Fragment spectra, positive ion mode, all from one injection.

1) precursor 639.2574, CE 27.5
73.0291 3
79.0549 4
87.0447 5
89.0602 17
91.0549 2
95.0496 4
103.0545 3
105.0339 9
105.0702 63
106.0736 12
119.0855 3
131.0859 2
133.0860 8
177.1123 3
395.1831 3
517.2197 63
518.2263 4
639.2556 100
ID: Fragments with one fitting formula: 133.0860 C6H13O3+, 105.0702 C8H9+, 103.0545 C8H7+, 95.0496 C6H7O+, 89.0602 C4H9O2+, 87.0447 C4H7O2+, 79.0549 C6H7+. Possible markers: 89.0602 (polyethylene glycol unit).

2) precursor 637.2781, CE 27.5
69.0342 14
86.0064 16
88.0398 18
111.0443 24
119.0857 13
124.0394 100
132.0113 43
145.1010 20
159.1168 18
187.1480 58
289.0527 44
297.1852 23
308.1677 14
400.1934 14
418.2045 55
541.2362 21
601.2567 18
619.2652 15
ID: Losses from the precursor: 2 H2O to 601.2567. Fragments with one fitting formula: 159.1168 C12H15+, 145.1010 C11H13+, 124.0394 C6H6NO2+, 119.0857 C9H11+, 111.0443 C6H7O2+, 88.0398 C3H6NO2+.

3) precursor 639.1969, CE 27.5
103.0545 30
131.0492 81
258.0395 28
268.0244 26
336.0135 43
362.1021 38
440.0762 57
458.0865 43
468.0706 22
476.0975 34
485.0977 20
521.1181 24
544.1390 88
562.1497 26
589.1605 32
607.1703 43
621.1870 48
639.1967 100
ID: Candidate ion formulas, none certain: C35H31N2O10+ (score 0.61, explains 100%). If right, neutral C35H30N2O10, [M+H]+. Under C35H31N2O10+: assigned ions: 621.1870 C35H29N2O9+, 607.1703 C34H27N2O9+, 589.1605 C34H25N2O8+, 562.1497 C33H24NO8+, 544.1390 C33H22NO7+, 521.1181 C26H21N2O10+, 485.0977 C26H17N2O8+, 476.0975 C25H18NO9+, 468.0706 C26H14NO8+, 458.0865 C25H16NO8+, 440.0762 C25H14NO7+, 362.1021 C21H16NO5+, 258.0395 C13H8NO5+, 131.0492 C9H7O+, 103.0545 C8H7+. Losses from the precursor: H2O to 621.1870, CH4O to 607.1703.

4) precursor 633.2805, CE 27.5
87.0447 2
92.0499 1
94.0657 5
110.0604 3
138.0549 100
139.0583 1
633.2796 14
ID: Candidate ion formulas, none certain: C35H41N2O9+ (score 0.27, explains 93%). Fragments with one fitting formula: 138.0549 C7H8NO2+.

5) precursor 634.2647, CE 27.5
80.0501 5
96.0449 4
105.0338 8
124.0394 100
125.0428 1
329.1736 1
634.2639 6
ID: Tentative composition C35H40NO10+.
Structure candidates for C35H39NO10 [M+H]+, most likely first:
- 0.42 CC(=O)OC(CC1=C(O)C(=O)OC1)C1(C)C2CCC=C(C)C2(C)C(OC(=O)c2cccnc2)C(OC(=O)c2ccccc2)C1(C)O
- 0.58 not listed
Peak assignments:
- 80.0501: C5H6N+
- 96.0449: C5H6NO+
- 105.0338: C7H5O+
- 124.0394: C6H6NO2+
- 634.2639: precursor

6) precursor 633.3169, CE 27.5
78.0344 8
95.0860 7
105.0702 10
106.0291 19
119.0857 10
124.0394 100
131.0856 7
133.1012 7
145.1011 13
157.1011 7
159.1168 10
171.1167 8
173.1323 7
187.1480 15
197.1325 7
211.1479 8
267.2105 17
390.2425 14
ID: Candidate ion formulas, none certain: C36H45N2O8+ (score 0.22, explains 100%). Fragments with one fitting formula: 173.1323 C13H17+, 171.1167 C13H15+, 159.1168 C12H15+, 157.1011 C12H13+, 145.1011 C11H13+, 133.1012 C10H13+, 131.0856 C10H11+, 124.0394 C6H6NO2+, 119.0857 C9H11+, 105.0702 C8H9+, 95.0860 C7H11+, 78.0344 C5H4N+.

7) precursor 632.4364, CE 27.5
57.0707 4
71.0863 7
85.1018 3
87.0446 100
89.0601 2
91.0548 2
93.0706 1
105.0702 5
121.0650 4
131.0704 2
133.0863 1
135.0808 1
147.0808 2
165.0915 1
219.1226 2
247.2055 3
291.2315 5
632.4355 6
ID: Tentatively CCCCCCCCCc1ccc(OCCOCCOCCOCCOCCOCCOCCOCCOC(C)=O)cc1 (C33H58O10, [M+NH4]+).
Structure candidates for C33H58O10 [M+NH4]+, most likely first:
- 0.61 CCCCCCCCCc1ccc(OCCOCCOCCOCCOCCOCCOCCOCCOC(C)=O)cc1
- 0.05 CCCCCCCCCc1ccc(OCCOCCOCCOCCOCCOCCOCCOCCOCC=O)cc1
- 0.34 not listed
Peak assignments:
- 57.0707: C4H9+
- 71.0863: C5H11+
- 87.0446: C4H7O2+
- 105.0702: C8H9+
- 121.0650: C8H9O+
- 291.2315: C19H31O2+
- 632.4355: precursor

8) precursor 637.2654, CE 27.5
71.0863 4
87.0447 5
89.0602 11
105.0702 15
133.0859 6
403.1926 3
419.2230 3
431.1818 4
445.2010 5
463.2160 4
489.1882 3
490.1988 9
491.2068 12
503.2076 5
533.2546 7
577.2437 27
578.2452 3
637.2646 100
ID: Likely formula C36H36N4O7 ([M+H]+, ion C36H37N4O7+).
Structure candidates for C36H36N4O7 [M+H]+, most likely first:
- 0.10 C=CC1=C(C)C2=NC1=CC1=NC(=CC3=NC4=C(C5=NC(=C2)C(C)C5CCC(=O)OC)C(O)(C(=O)OC)OC(=O)C4=C3C)C(CC)=C1C
- 0.90 not listed
Peak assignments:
- 71.0863: C5H11+
- 87.0447: C4H7O2+
- 105.0702: C8H9+
- 403.1926: C27H23N4+
- 431.1818: C22H27N2O7+
- 445.2010: C28H29O5+
- 463.2160: C34H27N2+
- 490.1988: C27H28N3O6+
- 577.2437: C34H33N4O5+ (C2H4O2 lost)
- 637.2646: precursor

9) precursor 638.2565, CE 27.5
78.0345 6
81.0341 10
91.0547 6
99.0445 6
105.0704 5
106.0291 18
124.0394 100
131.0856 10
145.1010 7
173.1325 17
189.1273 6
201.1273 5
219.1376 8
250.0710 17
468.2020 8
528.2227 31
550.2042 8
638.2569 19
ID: Candidate ion formulas, none certain: C27H45NO14P+ (score 0.15, explains 100%). Fragments with one fitting formula: 173.1325 C13H17+, 145.1010 C11H13+, 131.0856 C10H11+, 124.0394 C6H6NO2+, 105.0704 C8H9+, 99.0445 C5H7O2+, 91.0547 C7H7+, 81.0341 C5H5O+, 78.0345 C5H4N+.

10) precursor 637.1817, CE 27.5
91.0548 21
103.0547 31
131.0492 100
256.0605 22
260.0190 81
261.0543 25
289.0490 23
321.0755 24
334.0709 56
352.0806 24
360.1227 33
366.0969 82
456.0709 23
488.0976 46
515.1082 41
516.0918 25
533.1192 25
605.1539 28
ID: Candidate ion formulas, none certain: C35H29N2O10+ (score 0.42, explains 96%). Fragments with one fitting formula: 103.0547 C8H7+, 91.0548 C7H7+. Possible markers: 91.0548 (benzyl or tropylium).

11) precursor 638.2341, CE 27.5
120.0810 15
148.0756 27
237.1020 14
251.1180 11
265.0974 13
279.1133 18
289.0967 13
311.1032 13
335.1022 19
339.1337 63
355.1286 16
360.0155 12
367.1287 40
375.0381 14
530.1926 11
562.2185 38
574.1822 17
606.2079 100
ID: Tentative composition C32H36N3O11+.
Peak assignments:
- 120.0810: C8H10N+
- 148.0756: C9H10NO+
- 237.1020: C15H13N2O+
- 251.1180: C16H15N2O+
- 265.0974: C16H13N2O2+
- 279.1133: C17H15N2O2+
- 289.0967: C18H13N2O2+
- 311.1032: C17H15N2O4+
- 335.1022: C19H15N2O4+
- 339.1337: C19H19N2O4+
- 355.1286: C19H19N2O5+
- 367.1287: C20H19N2O5+
- 530.1926: C29H28N3O7+
- 562.2185: C30H32N3O8+ (C2H4O3 lost)
- 574.1822: C30H28N3O9+ (C2H8O2 lost)
- 606.2079: C31H32N3O10+ (CH4O lost)

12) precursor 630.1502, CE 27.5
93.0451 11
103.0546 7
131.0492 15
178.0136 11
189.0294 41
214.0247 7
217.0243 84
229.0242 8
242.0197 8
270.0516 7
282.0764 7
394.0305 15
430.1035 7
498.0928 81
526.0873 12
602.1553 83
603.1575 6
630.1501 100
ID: Losses from the precursor: CO to 602.1553. Fragments with one fitting formula: 103.0546 C8H7+, 93.0451 C5H5N2+.

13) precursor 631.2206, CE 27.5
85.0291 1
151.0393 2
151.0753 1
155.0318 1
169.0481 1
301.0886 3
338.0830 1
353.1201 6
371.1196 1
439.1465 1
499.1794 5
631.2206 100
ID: [M+Na]+ of C26H40O16; a weak lead is COc1cc(CCOC2OC(CO)C(O)C(OC3OC(C)C(O)C(O)C3OC3OCC(O)C(O)C3O)C2O)ccc1O or something close to it. Likely class: Organooxygen compounds.
Structure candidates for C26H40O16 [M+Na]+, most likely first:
- 0.13 COc1cc(CCOC2OC(CO)C(O)C(OC3OC(C)C(O)C(O)C3OC3OCC(O)C(O)C3O)C2O)ccc1O
- 0.87 not listed
Peak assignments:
- 85.0291: C4H5O2+
- 151.0393: C8H7O3+
- 151.0753: C9H11O2+
- 155.0318: C5H8NaO4+
- 169.0481: C6H10NaO4+
- 353.1201: C15H22NaO8+
- 371.1196: C13H23O12+
- 439.1465: C17H27O13+
- 499.1794: C21H32NaO12+
- 631.2206: precursor

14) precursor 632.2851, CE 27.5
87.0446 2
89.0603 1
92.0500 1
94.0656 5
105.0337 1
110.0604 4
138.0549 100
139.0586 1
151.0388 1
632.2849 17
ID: Candidate ion formulas, none certain: C36H42NO9+ (score 0.58, explains 94%). Under C36H42NO9+: fragment formulas: 138.0549 C7H8NO2+, 94.0656 C6H8N+.

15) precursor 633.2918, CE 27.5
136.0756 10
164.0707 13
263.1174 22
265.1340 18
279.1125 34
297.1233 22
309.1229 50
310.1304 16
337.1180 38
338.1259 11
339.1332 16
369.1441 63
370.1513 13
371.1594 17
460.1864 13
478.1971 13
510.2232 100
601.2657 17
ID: Tentatively C=CC1=C(C)C(Cc2[nH]c(C3c4[nH]c(CC5NC(=O)C(C)=C5CCO)c(C)c4C(=O)C3C(=O)OC)c(CCC(=O)O)c2C)NC1=O (C34H40N4O8, [M+H]+).
Structure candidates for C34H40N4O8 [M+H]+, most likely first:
- 0.58 C=CC1=C(C)C(Cc2[nH]c(C3c4[nH]c(CC5NC(=O)C(C)=C5CCO)c(C)c4C(=O)C3C(=O)OC)c(CCC(=O)O)c2C)NC1=O
- 0.42 not listed
Peak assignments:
- 136.0756: C8H10NO+
- 164.0707: C9H10NO2+
- 263.1174: C17H15N2O+
- 265.1340: C17H17N2O+
- 279.1125: C17H15N2O2+
- 297.1233: C17H17N2O3+
- 309.1229: C18H17N2O3+
- 337.1180: C19H17N2O4+
- 338.1259: C19H18N2O4+•
- 339.1332: C19H19N2O4+
- 369.1441: C20H21N2O5+
- 370.1513: C17H24NO8+
- 371.1594: C20H23N2O5+
- 460.1864: C26H26N3O5+
- 478.1971: C26H28N3O6+
- 510.2232: C27H32N3O7+
- 601.2657: C33H37N4O7+ (CH4O lost)

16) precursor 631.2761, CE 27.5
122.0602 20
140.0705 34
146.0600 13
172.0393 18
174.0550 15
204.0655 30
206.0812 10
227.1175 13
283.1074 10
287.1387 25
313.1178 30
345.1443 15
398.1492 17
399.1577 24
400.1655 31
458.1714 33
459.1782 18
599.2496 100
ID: [M+H]+ of C34H38N4O8; a weak lead is C=CC1=C(C)C(=Cc2[nH]c(C3c4[nH]c(CC5NC(=O)C(C)=C5CCO)c(C)c4C(=O)C3C(=O)OC)c(CCC(=O)O)c2C)NC1=O or something close to it.
Structure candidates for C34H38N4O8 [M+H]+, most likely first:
- 0.38 C=CC1=C(C)C(=Cc2[nH]c(C3c4[nH]c(CC5NC(=O)C(C)=C5CCO)c(C)c4C(=O)C3C(=O)OC)c(CCC(=O)O)c2C)NC1=O
- 0.06 C=CC1=C(C)C(c2[nH]c(C3c4[nH]c(Cc5[nH]c(C=O)c(C)c5CCO)c(C)c4C(=O)C3C(=O)OC)c(CCC(=O)O)c2C)NC1=O
- 0.56 not listed
Peak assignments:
- 122.0602: C7H8NO+
- 140.0705: C7H10NO2+
- 146.0600: C9H8NO+
- 172.0393: C10H6NO2+
- 174.0550: C10H8NO2+
- 204.0655: C11H10NO3+
- 206.0812: C11H12NO3+
- 227.1175: C14H15N2O+
- 283.1074: C16H15N2O3+
- 287.1387: C16H19N2O3+
- 313.1178: C17H17N2O4+
- 345.1443: C18H21N2O5+
- 398.1492: C24H20N3O3+
- 399.1577: C24H21N3O3+•
- 400.1655: C24H22N3O3+
- 458.1714: C26H24N3O5+
- 459.1782: C23H27N2O8+
- 599.2496: C33H35N4O7+ (CH4O lost)

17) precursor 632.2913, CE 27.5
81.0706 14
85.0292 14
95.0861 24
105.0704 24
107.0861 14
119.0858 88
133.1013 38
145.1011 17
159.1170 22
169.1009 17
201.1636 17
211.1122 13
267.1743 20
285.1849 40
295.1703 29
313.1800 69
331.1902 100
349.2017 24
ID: Tentative composition C29H46NO14+.
Peak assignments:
- 81.0706: C6H9+
- 85.0292: C4H5O2+
- 95.0861: C7H11+
- 105.0704: C8H9+
- 107.0861: C8H11+
- 119.0858: C9H11+
- 133.1013: C10H13+
- 145.1011: C11H13+
- 159.1170: C12H15+
- 169.1009: C13H13+
- 201.1636: C15H21+
- 211.1122: C15H15O+
- 267.1743: C19H23O+
- 285.1849: C19H25O2+
- 295.1703: C20H23O2+
- 313.1800: C20H25O3+
- 331.1902: C20H27O4+
- 349.2017: C20H29O5+

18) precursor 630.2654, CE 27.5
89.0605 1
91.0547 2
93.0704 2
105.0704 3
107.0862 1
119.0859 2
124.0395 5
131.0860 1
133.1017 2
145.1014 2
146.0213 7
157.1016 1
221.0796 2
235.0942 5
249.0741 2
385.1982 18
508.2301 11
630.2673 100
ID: Candidate ion formulas, none certain: C31H40N3O11+ (score 0.08, explains 87%). Fragments with one fitting formula: 157.1016 C12H13+, 145.1014 C11H13+, 133.1017 C10H13+, 131.0860 C10H11+, 124.0395 C6H6NO2+, 119.0859 C9H11+, 107.0862 C8H11+, 105.0704 C8H9+, 93.0704 C7H9+, 91.0547 C7H7+.

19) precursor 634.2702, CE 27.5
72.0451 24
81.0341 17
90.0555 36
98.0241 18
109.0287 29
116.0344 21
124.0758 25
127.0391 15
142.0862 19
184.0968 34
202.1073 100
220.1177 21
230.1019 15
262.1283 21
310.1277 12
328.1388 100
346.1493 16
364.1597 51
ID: Candidate ion formulas, none certain: C28H44NO15+ (score 0.88, explains 89%). Under C28H44NO15+: main product ions: 364.1597 C15H26NO9+, 346.1493 C15H24NO8+, 328.1388 C15H22NO7+, 262.1283 C11H20NO6+, 230.1019 C10H16NO5+, 220.1177 C9H18NO5+, 202.1073 C9H16NO4+, 184.0968 C9H14NO3+, 127.0391 C6H7O3+, 109.0287 C6H5O2+, 81.0341 C5H5O+.

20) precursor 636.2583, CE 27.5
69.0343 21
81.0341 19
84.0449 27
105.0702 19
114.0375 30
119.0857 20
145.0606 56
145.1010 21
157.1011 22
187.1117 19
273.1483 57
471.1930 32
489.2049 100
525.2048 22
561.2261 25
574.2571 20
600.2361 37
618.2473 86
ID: Candidate ion formulas, none certain: C30H42N3O10S+ (score 0.44, explains 96%). Losses from the precursor: H2O to 618.2473, C2H5NO2 to 561.2261. Fragments with one fitting formula: 157.1011 C12H13+, 145.1010 C11H13+, 145.0606 C5H9N2O3+, 119.0857 C9H11+, 105.0702 C8H9+, 84.0449 C4H6NO+, 81.0341 C5H5O+. Possible markers: 84.0449 (glutamate or glutamine fragment).

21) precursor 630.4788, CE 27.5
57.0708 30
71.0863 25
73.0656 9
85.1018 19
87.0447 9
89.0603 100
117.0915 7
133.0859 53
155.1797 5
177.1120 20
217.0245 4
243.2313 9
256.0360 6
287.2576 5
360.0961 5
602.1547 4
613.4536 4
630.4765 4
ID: [M+NH4]+ of C31H64O11; a weak lead is CCCCCCCCCCCOCCOCCOCCOCCOCCOCCOCCOCCOCCOCCO or something close to it.
Structure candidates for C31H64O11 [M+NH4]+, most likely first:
- 0.60 CCCCCCCCCCCOCCOCCOCCOCCOCCOCCOCCOCCOCCOCCO
- 0.40 not listed
Peak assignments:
- 57.0708: C4H9+
- 71.0863: C5H11+
- 73.0656: C4H9O+
- 85.1018: C6H13+
- 87.0447: C4H7O2+
- 89.0603: C4H9O2+
- 117.0915: C6H13O2+
- 133.0859: C6H13O3+
- 155.1797: C11H23+
- 177.1120: C8H17O4+
- 243.2313: C15H31O2+
- 287.2576: C17H35O3+
- 630.4765: precursor

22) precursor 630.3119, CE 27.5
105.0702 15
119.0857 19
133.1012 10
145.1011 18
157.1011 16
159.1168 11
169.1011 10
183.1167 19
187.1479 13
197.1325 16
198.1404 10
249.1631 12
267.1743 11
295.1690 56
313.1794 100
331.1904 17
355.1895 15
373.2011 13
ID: Likely formula C30H44O13 ([M+NH4]+, ion C30H48NO13+).
Peak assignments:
- 105.0702: C8H9+
- 119.0857: C9H11+
- 133.1012: C10H13+
- 145.1011: C11H13+
- 157.1011: C12H13+
- 159.1168: C12H15+
- 169.1011: C13H13+
- 183.1167: C14H15+
- 187.1479: C14H19+
- 197.1325: C15H17+
- 198.1404: C15H18+•
- 249.1631: C19H21+
- 267.1743: C19H23O+
- 295.1690: C20H23O2+
- 313.1794: C20H25O3+
- 331.1904: C20H27O4+
- 373.2011: C22H29O5+

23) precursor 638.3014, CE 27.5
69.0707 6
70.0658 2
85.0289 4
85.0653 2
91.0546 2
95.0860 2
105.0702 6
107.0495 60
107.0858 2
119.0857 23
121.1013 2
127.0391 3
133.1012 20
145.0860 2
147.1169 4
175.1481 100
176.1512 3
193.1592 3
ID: Likely formula C28H44O15 ([M+NH4]+, ion C28H48NO15+).
Peak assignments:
- 69.0707: C5H9+
- 85.0289: C4H5O2+
- 105.0702: C8H9+
- 107.0495: C7H7O+
- 119.0857: C9H11+
- 133.1012: C10H13+
- 175.1481: C13H19+

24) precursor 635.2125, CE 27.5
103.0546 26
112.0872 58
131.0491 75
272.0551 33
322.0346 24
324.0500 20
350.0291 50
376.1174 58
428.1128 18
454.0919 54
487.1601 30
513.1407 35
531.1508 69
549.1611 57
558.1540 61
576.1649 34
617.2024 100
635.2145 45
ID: Candidate ion formulas, none certain: C35H31N4O8+ (score 0.08, explains 94%). Losses from the precursor: H2O to 617.2024. Fragments with one fitting formula: 112.0872 C5H10N3+, 103.0546 C8H7+.

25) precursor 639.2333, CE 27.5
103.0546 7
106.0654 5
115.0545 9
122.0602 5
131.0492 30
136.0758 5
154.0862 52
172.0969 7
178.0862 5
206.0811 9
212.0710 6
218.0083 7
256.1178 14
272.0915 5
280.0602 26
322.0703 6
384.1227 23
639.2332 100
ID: Candidate ion formulas, none certain: C36H35N2O9+ (score 0.20, explains 100%). Fragments with one fitting formula: 172.0969 C8H14NO3+, 154.0862 C8H12NO2+, 136.0758 C8H10NO+, 122.0602 C7H8NO+, 115.0545 C9H7+, 106.0654 C7H8N+, 103.0546 C8H7+.

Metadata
Study organism: Scutellaria barbata
Acquired on: Q Exactive
Study: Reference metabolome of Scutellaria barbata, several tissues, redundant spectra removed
